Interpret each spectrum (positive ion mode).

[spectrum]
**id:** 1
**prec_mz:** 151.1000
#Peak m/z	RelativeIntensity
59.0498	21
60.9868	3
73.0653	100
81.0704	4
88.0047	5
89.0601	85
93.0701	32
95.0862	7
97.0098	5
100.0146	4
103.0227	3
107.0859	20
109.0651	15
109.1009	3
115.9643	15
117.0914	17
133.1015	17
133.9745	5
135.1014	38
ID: Fragments with one fitting formula: 107.0859 C8H11+, 95.0862 C7H11+, 93.0701 C7H9+. Formula: undetermined. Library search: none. RT = 10.3 min

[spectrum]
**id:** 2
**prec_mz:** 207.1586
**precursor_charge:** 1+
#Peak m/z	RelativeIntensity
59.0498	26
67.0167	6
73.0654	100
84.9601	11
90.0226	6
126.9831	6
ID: C10H23O4+; most likely C10H22O4 as [M+H]+. No structure assigned. Class: Organooxygen compounds. A better scan would help confirm this. (p = 0.92). RT = 10.2 min.
Ranked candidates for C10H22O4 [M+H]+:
COCC(C)OCC(C)OCC(C)O 0.39
2-[2-(2-methoxypropoxy)propoxy]propan-1-ol, COC(C)COC(C)COC(C)CO 0.04
none of these 0.57
Peak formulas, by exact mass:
73.0654 C4H9O+
67.0167 C4H3O+
59.0498 C3H7O+

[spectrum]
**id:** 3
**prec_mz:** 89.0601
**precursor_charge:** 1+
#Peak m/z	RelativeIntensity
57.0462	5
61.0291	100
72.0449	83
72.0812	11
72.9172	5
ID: Tentatively Ethyl acetate, CCOC(C)=O (C4H8O2, [M+H]+). A better scan would help confirm this. (p = 0.67). RT = 10.2 min.
Ranked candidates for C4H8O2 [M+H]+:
Ethyl acetate, CCOC(C)=O 0.67
none of these 0.33
Peak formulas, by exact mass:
61.0291 C2H5O2+

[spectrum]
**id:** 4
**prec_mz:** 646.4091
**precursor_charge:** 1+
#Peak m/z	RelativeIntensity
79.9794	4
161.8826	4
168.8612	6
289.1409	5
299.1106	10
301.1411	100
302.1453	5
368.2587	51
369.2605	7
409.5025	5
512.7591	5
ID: Tentatively CC(C)c1ccc2c(c1)C(=O)CC1C(C)(C(=O)O)CCCC21C (C20H26O3, [2M+NH4]+). Class: Prenol lipids. This ion alone may not settle the call. (p = 0.59). RT = 10.2 min.
Peak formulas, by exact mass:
368.2587 C24H34NO2+
301.1411 C18H21O4+
289.1409 C17H21O4+

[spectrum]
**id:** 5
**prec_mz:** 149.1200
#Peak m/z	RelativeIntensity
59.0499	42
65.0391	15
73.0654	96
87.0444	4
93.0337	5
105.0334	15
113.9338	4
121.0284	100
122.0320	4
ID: Formula: undetermined. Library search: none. RT = 10.3 min

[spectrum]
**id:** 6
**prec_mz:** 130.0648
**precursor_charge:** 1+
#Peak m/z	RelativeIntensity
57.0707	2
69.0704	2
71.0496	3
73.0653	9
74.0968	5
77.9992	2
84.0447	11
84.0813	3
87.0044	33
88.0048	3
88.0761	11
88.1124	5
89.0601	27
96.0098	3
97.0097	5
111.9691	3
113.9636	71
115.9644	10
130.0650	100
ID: Tentative composition C9H8N+. This spectrum alone may not be enough to confirm it. RT = 10.3 min

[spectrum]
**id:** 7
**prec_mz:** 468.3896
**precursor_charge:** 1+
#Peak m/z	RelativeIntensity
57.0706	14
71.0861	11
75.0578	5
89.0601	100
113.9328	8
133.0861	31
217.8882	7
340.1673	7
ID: Tentatively Hexaethylene glycol monododecyl ether, CCCCCCCCCCCCOCCOCCOCCOCCOCCOCCO or a related isomer (C24H50O7, [M+NH4]+). Class: Organooxygen compounds. (p = 0.50). RT = 10.2 min.
Ranked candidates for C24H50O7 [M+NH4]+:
Hexaethylene glycol monododecyl ether, CCCCCCCCCCCCOCCOCCOCCOCCOCCOCCO 0.50
none of these 0.50
Peak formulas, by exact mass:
71.0861 C5H11+
57.0706 C4H9+

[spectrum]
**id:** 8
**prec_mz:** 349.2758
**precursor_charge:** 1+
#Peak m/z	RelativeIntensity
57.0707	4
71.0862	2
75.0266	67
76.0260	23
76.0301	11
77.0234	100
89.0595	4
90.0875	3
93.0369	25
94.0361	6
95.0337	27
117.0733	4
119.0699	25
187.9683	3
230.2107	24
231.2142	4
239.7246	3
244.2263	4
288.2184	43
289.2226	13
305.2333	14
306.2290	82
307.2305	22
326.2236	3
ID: Fragments with one fitting formula: 119.0699 C5H11O3+, 77.0234 C2H5O3+. Formula: undetermined. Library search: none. RT = 10.3 min

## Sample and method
Organisms in the study include: Bacteria, Fungi
Instrument: Q Exactive Plus
Setting: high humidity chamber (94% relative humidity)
Material: building material coupon swab
Title: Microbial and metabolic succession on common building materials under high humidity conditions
